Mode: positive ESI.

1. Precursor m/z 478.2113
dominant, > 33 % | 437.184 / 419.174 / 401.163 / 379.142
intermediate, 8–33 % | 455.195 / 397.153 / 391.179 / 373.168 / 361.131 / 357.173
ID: Formula candidates: C21H36NO9S+ (score 0.22, explains 94%); C21H38NO7P2+ (score 0.17, explains 94%). Retention 335 s.

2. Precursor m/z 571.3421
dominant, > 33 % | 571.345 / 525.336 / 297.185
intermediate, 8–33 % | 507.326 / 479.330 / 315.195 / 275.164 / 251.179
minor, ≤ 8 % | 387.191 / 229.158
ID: Best ion formula, uncertain: C37H47O5+. (p = 0.58). Retention 308 s.
Peak formulas, by exact mass: 229.158: C16H21O+ | 251.179: C19H23+ | 275.164: C17H23O3+ | 297.185: C20H25O2+ | 315.195: C20H27O3+ | 479.330: C35H43O+ | 507.326: C36H43O2+ | 525.336: C36H45O3+ | 571.345: C37H47O5+ precursor

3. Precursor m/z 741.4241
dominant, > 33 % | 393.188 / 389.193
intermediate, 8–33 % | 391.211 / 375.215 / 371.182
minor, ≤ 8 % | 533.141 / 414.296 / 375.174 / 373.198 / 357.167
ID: Formula candidates: C33H66NaO16+ (score 0.13, explains 86%). Retention 338 s.

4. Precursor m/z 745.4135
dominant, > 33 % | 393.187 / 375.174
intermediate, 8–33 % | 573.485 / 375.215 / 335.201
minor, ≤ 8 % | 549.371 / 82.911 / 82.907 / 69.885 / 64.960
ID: Formula candidates: C39H62NaO12+ (score 0.29, explains 69%). Retention 363 s.

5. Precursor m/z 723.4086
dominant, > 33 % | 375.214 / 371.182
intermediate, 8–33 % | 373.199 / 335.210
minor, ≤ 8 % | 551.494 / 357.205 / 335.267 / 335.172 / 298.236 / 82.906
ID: Best ion formula, uncertain: C40H60NaO10+. (p = 0.81). Retention 391 s.
Peak formulas, by exact mass: 335.172: C15H27O8+ | 371.182: C20H28NaO5+ | 373.199: C20H30NaO5+ | 375.214: C20H32NaO5+

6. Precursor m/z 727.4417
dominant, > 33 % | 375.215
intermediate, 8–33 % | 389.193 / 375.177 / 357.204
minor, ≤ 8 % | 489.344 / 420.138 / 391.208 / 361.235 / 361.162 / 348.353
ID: Best ion formula, uncertain: C40H64NaO10+. Another ion of the same compound would help confirm this. (p = 0.87). Retention 338 s.
Peak formulas, by exact mass: 357.204: C20H30NaO4+ | 361.162: C18H26NaO6+ | 361.235: C20H34NaO4+ | 375.215: C20H32NaO5+ | 389.193: C20H30NaO6+ | 391.208: C20H32NaO6+ | 489.344: C26H49O8+

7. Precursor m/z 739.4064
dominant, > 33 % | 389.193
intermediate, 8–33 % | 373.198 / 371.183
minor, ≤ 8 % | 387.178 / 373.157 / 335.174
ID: Best ion formula, uncertain: C33H64NaO16+. Another ion of the same compound would help confirm this. (p = 0.71). Retention 349 s.

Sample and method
Organism: Pinus strobus
Instrument: Orbitrap Fusion
Material: stem
Setting: botanical garden, adult live plants
Dataset: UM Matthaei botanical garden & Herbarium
Tags: Plant peptides
